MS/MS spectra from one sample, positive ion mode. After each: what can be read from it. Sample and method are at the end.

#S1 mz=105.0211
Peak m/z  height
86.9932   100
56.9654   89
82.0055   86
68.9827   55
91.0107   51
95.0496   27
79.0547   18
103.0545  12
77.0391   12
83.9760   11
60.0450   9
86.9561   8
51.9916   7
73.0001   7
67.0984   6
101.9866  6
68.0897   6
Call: Formula: undetermined. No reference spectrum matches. Retention 47 s.

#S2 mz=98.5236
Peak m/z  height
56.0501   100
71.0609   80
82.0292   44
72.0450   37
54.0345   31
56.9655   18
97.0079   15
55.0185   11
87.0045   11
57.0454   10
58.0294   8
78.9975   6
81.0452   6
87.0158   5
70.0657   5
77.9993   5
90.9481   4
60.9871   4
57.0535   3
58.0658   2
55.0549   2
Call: Formula: undetermined. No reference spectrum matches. Retention 20 s.

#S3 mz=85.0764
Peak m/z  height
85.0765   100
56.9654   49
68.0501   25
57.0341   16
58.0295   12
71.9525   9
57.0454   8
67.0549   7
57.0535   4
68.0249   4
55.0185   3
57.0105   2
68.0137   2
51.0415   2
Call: Neutral losses: NH3 to 68.0501, C2H4 to 57.0454. By mass alone: 68.0501 C4H6N+, 57.0454 C2H5N2+. Formula: undetermined. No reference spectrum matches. Retention 24 s.

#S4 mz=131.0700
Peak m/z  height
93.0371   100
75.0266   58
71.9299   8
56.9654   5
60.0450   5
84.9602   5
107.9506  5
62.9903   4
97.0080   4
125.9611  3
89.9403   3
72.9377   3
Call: Tentative composition C6H11O3+. Some main peaks are unassigned, so the spectrum may be mixed. Retention 23 s.

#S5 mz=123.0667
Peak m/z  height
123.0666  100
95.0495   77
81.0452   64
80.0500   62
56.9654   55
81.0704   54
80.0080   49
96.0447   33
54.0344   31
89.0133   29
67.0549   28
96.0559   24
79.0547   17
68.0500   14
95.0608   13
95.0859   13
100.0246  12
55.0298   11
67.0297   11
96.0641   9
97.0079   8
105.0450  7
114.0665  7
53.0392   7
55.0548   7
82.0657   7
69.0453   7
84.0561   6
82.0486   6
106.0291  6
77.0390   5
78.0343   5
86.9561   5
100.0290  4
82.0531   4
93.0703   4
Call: Neutral losses: HCN to 96.0559. By mass alone: 96.0559 C4H6N3+, 96.0447 C5H6NO+, 95.0608 C5H7N2+, 95.0495 C6H7O+, 93.0703 C7H9+, 82.0657 C5H8N+, 81.0704 C6H9+, 81.0452 C4H5N2+, 80.0500 C5H6N+, 79.0547 C6H7+, 78.0343 C5H4N+, 77.0390 C6H5+, 69.0453 C3H5N2+, 68.0500 C4H6N+, 67.0549 C5H7+, 67.0297 C3H3N2+, 55.0548 C4H7+, 55.0298 C2H3N2+, 54.0344 C3H4N+, 53.0392 C4H5+. Formula: undetermined. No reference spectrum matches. Retention 23 s.

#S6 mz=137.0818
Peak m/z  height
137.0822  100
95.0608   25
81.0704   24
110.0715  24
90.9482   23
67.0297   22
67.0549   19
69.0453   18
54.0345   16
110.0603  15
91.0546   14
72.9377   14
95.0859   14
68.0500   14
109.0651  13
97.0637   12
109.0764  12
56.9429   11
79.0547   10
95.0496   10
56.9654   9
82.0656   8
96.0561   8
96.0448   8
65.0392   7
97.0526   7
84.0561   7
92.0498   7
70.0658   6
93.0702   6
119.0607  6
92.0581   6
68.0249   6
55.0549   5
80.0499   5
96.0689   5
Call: The ion is C6H9N4+. Retention 25 s.

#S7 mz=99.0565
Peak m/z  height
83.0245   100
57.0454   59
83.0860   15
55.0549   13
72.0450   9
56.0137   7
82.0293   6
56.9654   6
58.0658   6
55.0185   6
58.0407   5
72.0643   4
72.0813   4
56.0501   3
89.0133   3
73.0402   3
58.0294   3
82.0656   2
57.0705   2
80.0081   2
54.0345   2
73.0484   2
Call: Neutral losses: C2H2O to 57.0454. By mass alone: 83.0245 C3H3N2O+, 82.0293 C4H4NO+, 72.0450 C3H6NO+, 57.0454 C2H5N2+, 56.0137 C2H2NO+, 55.0549 C4H7+, 55.0185 C3H3O+. Formula: undetermined. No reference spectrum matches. Retention 54 s.

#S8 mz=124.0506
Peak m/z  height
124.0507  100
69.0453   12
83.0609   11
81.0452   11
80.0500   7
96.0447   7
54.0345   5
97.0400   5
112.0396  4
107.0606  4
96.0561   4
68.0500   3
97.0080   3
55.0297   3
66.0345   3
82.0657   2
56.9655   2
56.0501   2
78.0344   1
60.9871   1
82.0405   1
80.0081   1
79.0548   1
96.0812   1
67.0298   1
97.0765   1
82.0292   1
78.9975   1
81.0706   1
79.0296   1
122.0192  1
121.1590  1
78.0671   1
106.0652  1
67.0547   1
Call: Tentative composition C5H6N3O+. This spectrum alone may not be enough to confirm it. Estimated probability 0.79. Retention 30 s.
Chance of each structure for C5H5N3O [M+H]+: Pyrazinamide, NC(=O)c1cnccn1 27%; something else 73%
Fragment ions: m/z 124.0507 C5H6N3O+ (precursor); m/z 97.0400 C4H5N2O+ (loss of HCN); m/z 96.0561 C4H6N3+ (loss of CO); m/z 82.0405 C3H4N3+ (loss of C2H2O); m/z 82.0292 C4H4NO+ (loss of CH2N2); m/z 81.0452 C4H5N2+ (loss of HNCO); m/z 79.0296 C4H3N2+ (loss of CH3NO); m/z 69.0453 C3H5N2+ (loss of C2HNO); m/z 68.0500 C4H6N+ (loss of CN2O); m/z 67.0298 C3H3N2+ (loss of C2H3NO); m/z 66.0345 C4H4N+ (loss of CH2N2O); m/z 56.0501 C3H6N+ (loss of C2N2O); m/z 55.0297 C2H3N2+ (loss of C3H3NO); m/z 54.0345 C3H4N+ (loss of C2H2N2O)

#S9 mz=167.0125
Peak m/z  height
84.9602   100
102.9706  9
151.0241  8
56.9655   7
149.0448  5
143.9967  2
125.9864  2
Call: Reads as calcium adduct ion (CaC5H7N2O2+). Estimated probability 0.59. Retention 22 s.

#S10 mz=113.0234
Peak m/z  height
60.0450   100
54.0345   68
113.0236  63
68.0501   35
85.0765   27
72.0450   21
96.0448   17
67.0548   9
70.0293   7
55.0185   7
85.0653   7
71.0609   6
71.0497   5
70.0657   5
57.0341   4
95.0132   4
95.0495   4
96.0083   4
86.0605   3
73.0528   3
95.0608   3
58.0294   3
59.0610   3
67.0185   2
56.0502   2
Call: Tentative composition C5H5O3+. This spectrum alone may not be enough to confirm it. Some main peaks are unassigned, so the spectrum may be mixed. Retention 43 s.

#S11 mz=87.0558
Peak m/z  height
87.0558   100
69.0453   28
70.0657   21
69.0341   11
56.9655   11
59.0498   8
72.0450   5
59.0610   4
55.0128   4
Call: Neutral losses: H2O to 69.0453, CO to 59.0610. By mass alone: 72.0450 C3H6NO+, 69.0453 C3H5N2+, 59.0610 C2H7N2+, 59.0498 C3H7O+. Formula: undetermined. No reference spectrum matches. Retention 35 s.

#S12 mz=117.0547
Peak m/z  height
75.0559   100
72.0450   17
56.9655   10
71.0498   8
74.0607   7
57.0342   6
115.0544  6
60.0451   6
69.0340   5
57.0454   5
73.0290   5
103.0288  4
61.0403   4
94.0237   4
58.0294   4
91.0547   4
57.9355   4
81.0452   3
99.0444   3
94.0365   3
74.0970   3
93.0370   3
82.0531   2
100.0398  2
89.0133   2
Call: Tentative composition C5H9O3+. Some main peaks are unassigned, so the spectrum may be mixed. Retention 31 s.

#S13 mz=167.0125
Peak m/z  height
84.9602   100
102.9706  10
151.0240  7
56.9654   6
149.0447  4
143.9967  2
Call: Reads as inorganic or metal-containing ion. Estimated probability 0.80. Retention 45 s.

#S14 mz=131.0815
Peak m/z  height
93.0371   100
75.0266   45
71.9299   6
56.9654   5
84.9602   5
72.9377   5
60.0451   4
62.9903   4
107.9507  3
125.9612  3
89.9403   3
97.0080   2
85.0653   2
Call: Tentative composition C5H11N2O2+. This ion alone may not settle the call. Some main peaks are unassigned, so the spectrum may be mixed. Retention 41 s.

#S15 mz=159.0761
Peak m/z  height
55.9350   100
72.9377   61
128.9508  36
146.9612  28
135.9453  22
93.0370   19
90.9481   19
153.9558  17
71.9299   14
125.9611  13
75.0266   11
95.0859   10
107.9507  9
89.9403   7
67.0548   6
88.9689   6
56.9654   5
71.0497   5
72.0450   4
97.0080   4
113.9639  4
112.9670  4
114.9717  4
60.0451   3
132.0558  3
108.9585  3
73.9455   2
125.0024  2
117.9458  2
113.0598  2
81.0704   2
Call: Tentative composition C6H11N2O3+. This spectrum alone may not be enough to confirm it. Some main peaks are unassigned, so the spectrum may be mixed. Retention 23 s.

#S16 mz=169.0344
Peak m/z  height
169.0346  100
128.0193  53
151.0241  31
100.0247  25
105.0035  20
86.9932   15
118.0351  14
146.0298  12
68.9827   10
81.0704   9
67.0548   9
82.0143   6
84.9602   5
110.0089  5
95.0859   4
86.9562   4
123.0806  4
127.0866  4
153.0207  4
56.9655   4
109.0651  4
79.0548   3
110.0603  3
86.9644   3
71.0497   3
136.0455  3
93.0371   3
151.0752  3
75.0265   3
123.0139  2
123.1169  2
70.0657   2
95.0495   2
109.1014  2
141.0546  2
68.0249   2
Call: Neutral losses: H2O to 151.0241. Formula: undetermined. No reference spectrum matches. Retention 34 s.

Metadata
Organism: Arabidopsis thaliana
Acquired on: Q Exactive
Setting: ambient light
Material: leaves
Method: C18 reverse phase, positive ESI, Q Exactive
Treatment: wounding
Extract: methanol-water (1:1)
Time: 0 h after wounding
Genotype: wild type (Col)
Data set: Athaliana WT mutant 0-6h positive mode
